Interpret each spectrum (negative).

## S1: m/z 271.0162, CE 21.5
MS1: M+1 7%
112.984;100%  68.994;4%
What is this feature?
Likely inorganic or metal-containing ion. This scan alone may not settle the call. Confidence 0.78. tR 2212 s.

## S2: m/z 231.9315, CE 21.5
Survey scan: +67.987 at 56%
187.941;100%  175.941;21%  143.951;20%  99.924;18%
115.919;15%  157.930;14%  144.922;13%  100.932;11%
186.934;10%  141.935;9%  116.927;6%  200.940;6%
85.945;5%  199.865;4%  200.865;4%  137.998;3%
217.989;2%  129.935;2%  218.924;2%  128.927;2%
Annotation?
Likely inorganic or metal-containing ion. Confidence 0.80. tR 2212 s.

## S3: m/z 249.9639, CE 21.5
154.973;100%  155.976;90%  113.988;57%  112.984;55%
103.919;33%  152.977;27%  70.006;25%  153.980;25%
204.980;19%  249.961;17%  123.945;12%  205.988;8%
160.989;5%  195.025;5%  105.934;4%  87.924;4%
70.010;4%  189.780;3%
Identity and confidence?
Likely inorganic or metal-containing ion. Confidence 0.80. The spectrum may be mixed. tR 2213 s.

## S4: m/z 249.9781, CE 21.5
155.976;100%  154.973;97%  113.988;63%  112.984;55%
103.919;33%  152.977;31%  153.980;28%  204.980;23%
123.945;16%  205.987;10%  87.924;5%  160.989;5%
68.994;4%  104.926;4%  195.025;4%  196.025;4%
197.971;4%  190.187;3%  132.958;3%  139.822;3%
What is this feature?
Likely inorganic or metal-containing ion. Confidence 0.80. The spectrum may be mixed. tR 2213 s.

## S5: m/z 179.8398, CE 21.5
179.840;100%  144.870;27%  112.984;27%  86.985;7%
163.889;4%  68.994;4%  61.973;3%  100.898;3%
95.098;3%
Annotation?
Likely inorganic or metal-containing ion. Confidence 0.80. tR 2213 s.

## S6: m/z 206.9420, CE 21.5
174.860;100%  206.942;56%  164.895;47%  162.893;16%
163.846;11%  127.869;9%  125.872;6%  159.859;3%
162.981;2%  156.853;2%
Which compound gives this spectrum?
Likely inorganic or metal-containing ion. Confidence 0.80. The spectrum may be mixed. tR 2213 s.

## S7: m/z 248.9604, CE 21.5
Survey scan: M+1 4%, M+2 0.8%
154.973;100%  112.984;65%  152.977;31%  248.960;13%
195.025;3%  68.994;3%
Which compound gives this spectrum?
Likely inorganic or metal-containing ion. Confidence 0.80. tR 2214 s.

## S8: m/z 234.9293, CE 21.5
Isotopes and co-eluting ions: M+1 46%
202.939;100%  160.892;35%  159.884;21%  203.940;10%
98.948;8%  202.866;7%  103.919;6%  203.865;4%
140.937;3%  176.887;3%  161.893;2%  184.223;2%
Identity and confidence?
Likely inorganic or metal-containing ion. Confidence 0.80. tR 2214 s.

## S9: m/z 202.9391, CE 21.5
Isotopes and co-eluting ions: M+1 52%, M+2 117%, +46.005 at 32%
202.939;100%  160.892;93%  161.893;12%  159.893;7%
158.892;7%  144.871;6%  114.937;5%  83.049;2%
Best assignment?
Likely inorganic or metal-containing ion. Confidence 0.80. tR 2215 s.

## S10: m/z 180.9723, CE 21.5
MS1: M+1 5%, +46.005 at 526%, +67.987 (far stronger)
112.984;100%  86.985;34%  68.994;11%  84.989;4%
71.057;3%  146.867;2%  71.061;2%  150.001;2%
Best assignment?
Likely inorganic or metal-containing ion. Confidence 0.80. tR 2216 s.

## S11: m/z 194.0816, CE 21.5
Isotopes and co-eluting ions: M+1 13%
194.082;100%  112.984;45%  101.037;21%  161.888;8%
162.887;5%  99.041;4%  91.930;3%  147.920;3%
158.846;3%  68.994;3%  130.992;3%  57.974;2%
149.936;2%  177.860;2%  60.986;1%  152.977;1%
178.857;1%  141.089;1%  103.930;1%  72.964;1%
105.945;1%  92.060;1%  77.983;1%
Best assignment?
Likely inorganic or metal-containing ion. This scan alone may not settle the call. Confidence 0.78. tR 2216 s.

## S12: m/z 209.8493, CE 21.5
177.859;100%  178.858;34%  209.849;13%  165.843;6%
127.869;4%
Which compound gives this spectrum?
Likely inorganic or metal-containing ion. Confidence 0.80. tR 2216 s.

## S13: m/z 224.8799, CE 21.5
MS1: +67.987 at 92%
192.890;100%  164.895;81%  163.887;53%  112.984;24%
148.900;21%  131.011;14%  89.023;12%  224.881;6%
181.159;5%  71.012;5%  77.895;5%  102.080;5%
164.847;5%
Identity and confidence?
Likely inorganic or metal-containing ion. Confidence 0.80. tR 2216 s.

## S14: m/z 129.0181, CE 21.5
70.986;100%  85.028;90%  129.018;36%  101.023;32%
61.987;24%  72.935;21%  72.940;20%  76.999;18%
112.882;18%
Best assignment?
Likely inorganic or metal-containing ion. This scan alone may not settle the call. Confidence 0.78. The spectrum may be mixed. tR 2217 s.

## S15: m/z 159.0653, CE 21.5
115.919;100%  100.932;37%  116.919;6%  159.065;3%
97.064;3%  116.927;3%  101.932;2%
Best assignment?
Likely inorganic or metal-containing ion. Confidence 0.80. The spectrum may be mixed. tR 2217 s.

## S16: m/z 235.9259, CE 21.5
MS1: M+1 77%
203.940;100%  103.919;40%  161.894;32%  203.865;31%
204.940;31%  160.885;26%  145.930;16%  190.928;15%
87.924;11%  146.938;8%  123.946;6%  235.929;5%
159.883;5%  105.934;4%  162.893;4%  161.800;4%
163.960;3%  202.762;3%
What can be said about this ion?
Likely inorganic or metal-containing ion. Confidence 0.80. tR 2217 s.

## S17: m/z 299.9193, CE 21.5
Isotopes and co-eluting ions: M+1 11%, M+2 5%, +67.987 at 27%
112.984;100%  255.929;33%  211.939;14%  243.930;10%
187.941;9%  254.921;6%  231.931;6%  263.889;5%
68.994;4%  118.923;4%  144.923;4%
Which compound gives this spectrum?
Likely inorganic or metal-containing ion. Confidence 0.80. tR 2217 s.

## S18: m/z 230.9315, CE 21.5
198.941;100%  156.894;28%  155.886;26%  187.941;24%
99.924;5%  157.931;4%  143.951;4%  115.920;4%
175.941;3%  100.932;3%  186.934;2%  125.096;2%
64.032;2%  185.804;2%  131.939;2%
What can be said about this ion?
Likely inorganic or metal-containing ion. Confidence 0.80. tR 2218 s.

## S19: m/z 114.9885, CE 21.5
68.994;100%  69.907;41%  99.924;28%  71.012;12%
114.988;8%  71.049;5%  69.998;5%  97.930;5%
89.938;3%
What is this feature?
Likely inorganic or metal-containing ion. This scan alone may not settle the call. Confidence 0.78. tR 2218 s.

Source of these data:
Species: Solanum lycopersicum
Acquired on: Thermo Q Exactive Plus Orbitrap
Preparation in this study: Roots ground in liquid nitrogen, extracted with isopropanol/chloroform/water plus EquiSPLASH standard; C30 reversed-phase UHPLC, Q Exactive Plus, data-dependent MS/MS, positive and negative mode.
Sample: method: C30 reversed phase, negative mode; extract: isopropanol/chloroform/methanol lipid extraction; material: roots; treatment: control (no waterlogging); strain: Moneymaker
Project: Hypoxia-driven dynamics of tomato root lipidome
